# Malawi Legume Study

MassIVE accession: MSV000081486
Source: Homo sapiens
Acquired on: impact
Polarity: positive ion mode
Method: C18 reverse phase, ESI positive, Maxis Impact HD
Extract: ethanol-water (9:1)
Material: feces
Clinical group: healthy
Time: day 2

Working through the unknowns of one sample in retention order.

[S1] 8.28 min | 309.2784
[m/z:81.0695; h:19; ion:C6H9+ | m/z:83.0851; h:26; ion:C6H11+ | m/z:95.0852; h:32; ion:C7H11+ | m/z:97.1014; h:23; ion:C7H13+ | m/z:109.1013; h:26; ion:C8H13+ | m/z:111.1157; h:16; ion:C8H15+ | m/z:119.0847; h:14; ion:C9H11+ | m/z:121.1004; h:17; ion:C9H13+ | m/z:123.1158; h:19; ion:C9H15+ | m/z:133.1005; h:19; ion:C10H13+ | m/z:135.1161; h:12; ion:C10H15+ | m/z:147.1160; h:16; ion:C11H15+ | m/z:149.1332; h:15 | m/z:161.1320; h:14; ion:C12H17+ | m/z:179.1439; h:12 | m/z:179.1797; h:12; ion:C13H23+ | m/z:189.1632; h:12 | m/z:245.2259; h:82; ion:C18H29+ loss of C2H8O2 | m/z:246.2313; h:13 | m/z:263.2355; h:100; ion:C18H31O+ loss of C2H6O | m/z:264.2400; h:20 | m/z:309.2766; h:39; ion:precursor]
ID: Tentatively the lipid FA 18:2 ethyl ester (C20H36O2, [M+H]+).

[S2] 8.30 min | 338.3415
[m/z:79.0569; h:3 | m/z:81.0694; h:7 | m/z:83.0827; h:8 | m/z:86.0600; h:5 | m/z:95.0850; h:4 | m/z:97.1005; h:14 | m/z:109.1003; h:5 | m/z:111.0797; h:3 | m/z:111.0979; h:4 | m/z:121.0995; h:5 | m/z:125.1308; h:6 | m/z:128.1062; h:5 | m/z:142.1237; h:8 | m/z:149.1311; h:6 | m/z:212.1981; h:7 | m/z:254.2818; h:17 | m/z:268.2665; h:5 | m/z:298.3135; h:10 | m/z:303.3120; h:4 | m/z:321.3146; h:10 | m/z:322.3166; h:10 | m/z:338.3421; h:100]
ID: Tentatively the lipid FA 22:1 amide (C22H43NO, [M+H]+).

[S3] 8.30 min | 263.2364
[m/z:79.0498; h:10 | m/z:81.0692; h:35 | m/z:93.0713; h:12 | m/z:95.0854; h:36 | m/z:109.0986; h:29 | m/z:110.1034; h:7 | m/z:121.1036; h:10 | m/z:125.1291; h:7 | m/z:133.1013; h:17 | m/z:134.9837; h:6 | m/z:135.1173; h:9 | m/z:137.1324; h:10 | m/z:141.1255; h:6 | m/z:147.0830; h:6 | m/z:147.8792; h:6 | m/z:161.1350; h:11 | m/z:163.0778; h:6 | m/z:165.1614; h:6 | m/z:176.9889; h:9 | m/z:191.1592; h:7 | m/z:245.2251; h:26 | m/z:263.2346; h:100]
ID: Composition C18H31O+; not identified further.

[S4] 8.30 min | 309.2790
[m/z:81.0697; h:42; ion:C6H9+ | m/z:83.0844; h:33; ion:C6H11+ | m/z:95.0848; h:46; ion:C7H11+ | m/z:97.1017; h:34; ion:C7H13+ | m/z:107.0852; h:13; ion:C8H11+ | m/z:109.0994; h:33 | m/z:119.0859; h:14; ion:C9H11+ | m/z:121.1017; h:16; ion:C9H13+ | m/z:123.1165; h:27; ion:C9H15+ | m/z:133.1015; h:27; ion:C10H13+ | m/z:135.1164; h:20; ion:C10H15+ | m/z:137.1308; h:12 | m/z:139.1481; h:13; ion:C10H19+ | m/z:147.1158; h:15; ion:C11H15+ | m/z:149.1328; h:17; ion:C11H17+ | m/z:161.1297; h:17 | m/z:179.1770; h:28 | m/z:245.2266; h:78; ion:C18H29+ loss of C2H8O2 | m/z:246.2300; h:23 | m/z:263.2367; h:100; ion:C18H31O+ loss of C2H6O | m/z:264.2387; h:20 | m/z:309.2803; h:40; ion:precursor]
ID: Tentatively the lipid FA 18:2 ethyl ester (C20H36O2, [M+H]+).

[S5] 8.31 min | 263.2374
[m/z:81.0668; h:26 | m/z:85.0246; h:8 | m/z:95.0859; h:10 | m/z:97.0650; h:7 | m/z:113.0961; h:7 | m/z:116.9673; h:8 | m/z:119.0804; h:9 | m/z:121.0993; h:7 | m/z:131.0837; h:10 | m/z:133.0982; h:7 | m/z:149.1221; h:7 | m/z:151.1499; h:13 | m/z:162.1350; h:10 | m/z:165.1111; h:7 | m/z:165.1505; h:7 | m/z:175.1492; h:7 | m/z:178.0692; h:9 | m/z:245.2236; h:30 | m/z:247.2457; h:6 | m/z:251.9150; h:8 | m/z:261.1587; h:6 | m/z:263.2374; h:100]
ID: Ion formula probably C18H31O+.

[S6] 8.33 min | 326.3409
[m/z:88.0742; h:2 | m/z:90.9703; h:2 | m/z:97.0984; h:2 | m/z:139.1485; h:3 | m/z:158.9616; h:3 | m/z:209.0772; h:3 | m/z:229.9108; h:3 | m/z:235.9012; h:2 | m/z:243.8825; h:3 | m/z:245.2256; h:4 | m/z:258.0016; h:2 | m/z:261.8881; h:3 | m/z:279.2260; h:2 | m/z:281.8978; h:2 | m/z:282.7521; h:2 | m/z:283.2588; h:2 | m/z:284.2935; h:74; ion:C18H38NO+ loss of C3H6 | m/z:285.1868; h:3 | m/z:285.2374; h:2 | m/z:285.2955; h:9 | m/z:302.3091; h:2 | m/z:326.3419; h:100; ion:precursor]
ID: Ion C21H44NO+, likely [M+H]+ of C21H43NO; structure open.
Candidates for C21H43NO [M+H]+, with the chance of each: 14% N-propyloctadecanamide, CCCCCCCCCCCCCCCCCC(=O)NCCC | 86% other

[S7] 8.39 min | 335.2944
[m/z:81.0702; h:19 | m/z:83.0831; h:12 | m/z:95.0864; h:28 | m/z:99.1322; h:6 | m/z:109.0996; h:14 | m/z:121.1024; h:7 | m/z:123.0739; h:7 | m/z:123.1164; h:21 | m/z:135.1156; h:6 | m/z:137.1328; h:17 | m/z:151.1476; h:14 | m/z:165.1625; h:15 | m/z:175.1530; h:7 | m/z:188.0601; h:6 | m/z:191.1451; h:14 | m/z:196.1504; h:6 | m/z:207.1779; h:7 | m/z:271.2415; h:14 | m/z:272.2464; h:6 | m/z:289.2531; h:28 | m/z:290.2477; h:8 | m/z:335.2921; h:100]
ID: Tentatively the lipid FA 20:3 ethyl ester (C22H38O2, [M+H]+).

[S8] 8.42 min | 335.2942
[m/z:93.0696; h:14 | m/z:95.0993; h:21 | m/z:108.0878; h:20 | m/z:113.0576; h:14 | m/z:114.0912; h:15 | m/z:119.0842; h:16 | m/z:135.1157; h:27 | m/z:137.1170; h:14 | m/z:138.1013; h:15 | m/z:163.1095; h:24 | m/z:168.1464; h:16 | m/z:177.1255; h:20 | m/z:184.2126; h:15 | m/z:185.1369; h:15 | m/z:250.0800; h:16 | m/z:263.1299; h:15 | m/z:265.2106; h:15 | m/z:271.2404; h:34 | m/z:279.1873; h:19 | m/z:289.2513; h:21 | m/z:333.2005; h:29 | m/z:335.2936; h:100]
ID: Ion formula probably C22H39O2+. Some main peaks are unassigned, so the spectrum may be mixed.

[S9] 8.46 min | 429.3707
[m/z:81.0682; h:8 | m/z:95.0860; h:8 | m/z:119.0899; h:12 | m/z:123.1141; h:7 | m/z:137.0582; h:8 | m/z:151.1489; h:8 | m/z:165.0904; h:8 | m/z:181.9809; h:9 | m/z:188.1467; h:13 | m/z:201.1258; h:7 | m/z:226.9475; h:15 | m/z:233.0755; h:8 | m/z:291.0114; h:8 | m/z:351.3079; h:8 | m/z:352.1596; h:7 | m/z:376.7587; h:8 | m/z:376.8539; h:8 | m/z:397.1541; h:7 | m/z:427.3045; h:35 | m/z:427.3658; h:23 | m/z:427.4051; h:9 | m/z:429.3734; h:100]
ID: Ion formula probably C29H49O2+. A better scan would help confirm this.

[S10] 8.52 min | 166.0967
[m/z:107.9666; h:5 | m/z:120.0864; h:14 | m/z:124.0864; h:100; ion:C6H10N3+ loss of C2H2O | m/z:125.0707; h:11; ion:C6H9N2O+ loss of C2H3N | m/z:138.0657; h:7; ion:C6H8N3O+ loss of C2H4 | m/z:148.0880; h:25 | m/z:166.0956; h:99; ion:precursor]
ID: Ion C8H12N3O+, likely [M+H]+ of C8H11N3O; structure open.
Candidates for C8H11N3O [M+H]+, with the chance of each: 8% CC(=O)Nc1ccc(C)c(N)n1 (in silico) | 4% CC(=O)Nc1cc(C)cc(N)n1 (in silico) | 3% CC(=O)Nc1nc(N)ccc1C (in silico) | 85% other

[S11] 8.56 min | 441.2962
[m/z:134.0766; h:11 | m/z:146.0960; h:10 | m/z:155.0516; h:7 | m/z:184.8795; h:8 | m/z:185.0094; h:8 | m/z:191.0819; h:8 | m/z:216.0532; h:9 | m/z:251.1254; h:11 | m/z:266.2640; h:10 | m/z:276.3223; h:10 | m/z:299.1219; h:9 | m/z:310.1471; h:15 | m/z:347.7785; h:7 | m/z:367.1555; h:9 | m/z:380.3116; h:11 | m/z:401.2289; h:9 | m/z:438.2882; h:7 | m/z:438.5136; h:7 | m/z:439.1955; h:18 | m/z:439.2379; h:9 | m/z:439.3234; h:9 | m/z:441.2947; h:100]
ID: Ion formula probably C26H42NaO4+. Another ion of the same compound would help confirm this.

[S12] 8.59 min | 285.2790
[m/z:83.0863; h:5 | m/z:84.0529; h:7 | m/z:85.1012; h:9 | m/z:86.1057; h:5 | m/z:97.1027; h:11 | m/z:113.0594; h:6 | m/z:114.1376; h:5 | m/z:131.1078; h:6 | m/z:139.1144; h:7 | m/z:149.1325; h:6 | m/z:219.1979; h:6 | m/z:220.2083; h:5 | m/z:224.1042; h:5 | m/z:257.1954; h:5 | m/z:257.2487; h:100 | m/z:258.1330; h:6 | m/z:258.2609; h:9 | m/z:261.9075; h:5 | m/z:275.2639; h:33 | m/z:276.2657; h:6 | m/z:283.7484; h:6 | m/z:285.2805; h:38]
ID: Composition C18H37O2+; not identified further.

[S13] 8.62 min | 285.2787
[m/z:83.0843; h:4; ion:C6H11+ | m/z:85.1005; h:7; ion:C6H13+ | m/z:89.0585; h:7 | m/z:95.0850; h:2 | m/z:97.0642; h:2 | m/z:97.0998; h:2 | m/z:103.0728; h:6 | m/z:117.0908; h:3 | m/z:153.1246; h:2 | m/z:257.2471; h:100; ion:C16H33O2+ loss of C2H4 | m/z:258.2506; h:20 | m/z:275.2574; h:36 | m/z:276.2632; h:9 | m/z:285.2790; h:50; ion:precursor]
ID: [M+H]+ of C18H36O2; probably ethyl hexadecanoate, CCCCCCCCCCCCCCCC(=O)OCC or a near isomer. Class: Fatty Acyls.
Candidates for C18H36O2 [M+H]+, with the chance of each: 71% ethyl hexadecanoate, CCCCCCCCCCCCCCCC(=O)OCC | 29% other

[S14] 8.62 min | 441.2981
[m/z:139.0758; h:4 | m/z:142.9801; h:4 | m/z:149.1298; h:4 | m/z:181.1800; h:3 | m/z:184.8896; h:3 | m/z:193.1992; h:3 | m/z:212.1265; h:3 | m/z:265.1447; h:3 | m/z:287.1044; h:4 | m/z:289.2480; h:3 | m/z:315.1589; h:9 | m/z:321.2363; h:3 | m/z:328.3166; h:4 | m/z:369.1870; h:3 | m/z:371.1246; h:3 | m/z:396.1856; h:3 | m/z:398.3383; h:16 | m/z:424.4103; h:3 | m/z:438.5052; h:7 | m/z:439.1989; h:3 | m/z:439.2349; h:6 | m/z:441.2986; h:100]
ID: Ion formula probably C26H42NaO4+. Another ion of the same compound would help confirm this.

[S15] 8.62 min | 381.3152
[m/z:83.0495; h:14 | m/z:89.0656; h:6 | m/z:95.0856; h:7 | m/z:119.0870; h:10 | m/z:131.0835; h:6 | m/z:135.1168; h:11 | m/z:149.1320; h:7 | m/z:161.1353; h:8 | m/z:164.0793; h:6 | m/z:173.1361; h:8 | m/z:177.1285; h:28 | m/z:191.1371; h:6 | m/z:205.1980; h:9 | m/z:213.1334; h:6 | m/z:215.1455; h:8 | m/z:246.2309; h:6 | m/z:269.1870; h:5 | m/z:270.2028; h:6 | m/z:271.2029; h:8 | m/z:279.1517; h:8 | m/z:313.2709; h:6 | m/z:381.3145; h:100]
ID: Ion formula probably C27H41O+. A better scan would help confirm this.

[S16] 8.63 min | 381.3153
[m/z:83.0488; h:4; ion:C5H7O+ | m/z:107.0852; h:3; ion:C8H11+ | m/z:123.0815; h:5 | m/z:123.1168; h:4; ion:C9H15+ | m/z:135.1150; h:5 | m/z:147.1154; h:4; ion:C11H15+ | m/z:149.0959; h:8; ion:C10H13O+ | m/z:175.1120; h:7; ion:C12H15O+ | m/z:177.1275; h:22; ion:C12H17O+ | m/z:189.1185; h:4 | m/z:191.1448; h:6 | m/z:191.1790; h:3; ion:C14H23+ | m/z:199.1595; h:5 | m/z:205.1927; h:7 | m/z:225.1618; h:5; ion:C17H21+ | m/z:267.1743; h:4; ion:C19H23O+ | m/z:269.1888; h:9; ion:C19H25O+ | m/z:271.2118; h:5 | m/z:285.2584; h:8; ion:C21H33+ loss of C6H8O | m/z:297.2183; h:5 | m/z:363.3073; h:7 | m/z:381.3152; h:100; ion:precursor]
ID: Ion formula probably C27H41O+.
Candidates for C27H40O [M+H]+, with the chance of each: 14% C=C(C)CCCC(C)C1CCC2C3=CCC4=CC(=O)CCC4(C)C3CCC21C | 9% CC(C)=CCCC(C)C1CCC2C3=CCC4=CC(=O)CCC4(C)C3CCC21C | 9% CC(C)=CCCC(C)C1CCC2C3C=CC4=CC(=O)CCC4(C)C3CCC12C | 68% other

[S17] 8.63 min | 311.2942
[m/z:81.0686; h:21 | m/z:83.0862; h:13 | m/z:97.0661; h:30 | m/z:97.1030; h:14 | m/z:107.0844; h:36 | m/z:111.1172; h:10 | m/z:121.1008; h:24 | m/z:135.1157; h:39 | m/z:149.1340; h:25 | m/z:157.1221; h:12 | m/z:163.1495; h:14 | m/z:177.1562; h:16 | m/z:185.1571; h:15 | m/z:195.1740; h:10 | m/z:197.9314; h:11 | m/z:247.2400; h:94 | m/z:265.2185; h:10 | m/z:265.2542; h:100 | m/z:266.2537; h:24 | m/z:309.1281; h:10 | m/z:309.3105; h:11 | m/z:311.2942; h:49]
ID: Composition C20H39O2+; not identified further.

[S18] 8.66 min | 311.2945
[m/z:81.0694; h:17; ion:C6H9+ | m/z:83.0855; h:27; ion:C6H11+ | m/z:95.0843; h:17; ion:C7H11+ | m/z:97.0643; h:13; ion:C6H9O+ | m/z:97.1010; h:37; ion:C7H13+ | m/z:107.0859; h:12; ion:C8H11+ | m/z:109.1001; h:14; ion:C8H13+ | m/z:111.1180; h:17 | m/z:121.1005; h:30; ion:C9H13+ | m/z:123.1172; h:11; ion:C9H15+ | m/z:125.0958; h:20; ion:C8H13O+ | m/z:125.1328; h:11; ion:C9H17+ | m/z:135.1147; h:23 | m/z:149.1305; h:13 | m/z:163.1463; h:10 | m/z:177.1615; h:12 | m/z:191.1779; h:8 | m/z:247.2416; h:85; ion:C18H31+ loss of C2H8O2 | m/z:248.2452; h:17 | m/z:265.2539; h:100 | m/z:266.2575; h:9 | m/z:311.2944; h:99; ion:precursor]
ID: Composition C20H39O2+; not identified further. Class: Fatty Acyls.

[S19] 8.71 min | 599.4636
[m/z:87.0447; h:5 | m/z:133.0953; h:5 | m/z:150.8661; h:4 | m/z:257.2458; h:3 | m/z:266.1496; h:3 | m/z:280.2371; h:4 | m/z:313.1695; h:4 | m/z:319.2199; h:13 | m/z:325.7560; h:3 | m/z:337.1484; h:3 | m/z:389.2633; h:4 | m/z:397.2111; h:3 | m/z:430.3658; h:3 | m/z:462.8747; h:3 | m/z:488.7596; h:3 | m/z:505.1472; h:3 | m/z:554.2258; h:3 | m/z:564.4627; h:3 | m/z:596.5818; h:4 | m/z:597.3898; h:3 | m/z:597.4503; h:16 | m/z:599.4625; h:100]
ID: Ion formula probably C38H63O5+. A better scan would help confirm this.

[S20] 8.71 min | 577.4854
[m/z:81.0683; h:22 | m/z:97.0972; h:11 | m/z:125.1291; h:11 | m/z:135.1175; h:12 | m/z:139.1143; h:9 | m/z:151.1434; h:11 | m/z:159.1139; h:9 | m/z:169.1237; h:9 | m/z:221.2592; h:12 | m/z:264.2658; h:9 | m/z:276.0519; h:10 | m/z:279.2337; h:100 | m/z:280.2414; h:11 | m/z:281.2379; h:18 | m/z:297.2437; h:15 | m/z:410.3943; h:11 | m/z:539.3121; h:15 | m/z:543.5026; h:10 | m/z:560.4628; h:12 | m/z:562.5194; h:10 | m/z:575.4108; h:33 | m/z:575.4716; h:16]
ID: Ion formula probably C36H65O5+. A better scan would help confirm this.

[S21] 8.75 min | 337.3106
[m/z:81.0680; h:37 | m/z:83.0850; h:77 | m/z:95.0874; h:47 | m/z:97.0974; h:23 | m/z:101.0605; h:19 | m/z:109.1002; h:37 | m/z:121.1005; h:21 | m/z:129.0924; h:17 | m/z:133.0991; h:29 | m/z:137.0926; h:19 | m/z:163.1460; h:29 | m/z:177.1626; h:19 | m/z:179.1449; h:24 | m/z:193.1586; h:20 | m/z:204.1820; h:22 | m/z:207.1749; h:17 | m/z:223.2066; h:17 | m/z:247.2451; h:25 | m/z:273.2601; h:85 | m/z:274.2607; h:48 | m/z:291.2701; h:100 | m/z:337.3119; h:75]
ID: Ion formula probably C22H41O2+. A better scan would help confirm this.

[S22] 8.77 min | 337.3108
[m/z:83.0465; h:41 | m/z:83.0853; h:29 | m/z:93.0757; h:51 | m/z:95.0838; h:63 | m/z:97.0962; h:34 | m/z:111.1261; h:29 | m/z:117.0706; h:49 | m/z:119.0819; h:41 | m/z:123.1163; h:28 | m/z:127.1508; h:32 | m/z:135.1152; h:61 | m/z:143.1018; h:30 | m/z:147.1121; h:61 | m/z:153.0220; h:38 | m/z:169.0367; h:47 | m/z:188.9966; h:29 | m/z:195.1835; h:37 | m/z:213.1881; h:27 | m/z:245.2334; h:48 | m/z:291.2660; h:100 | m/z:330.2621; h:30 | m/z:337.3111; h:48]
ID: Tentatively the lipid FA 20:2 ethyl ester (C22H40O2, [M+H]+).
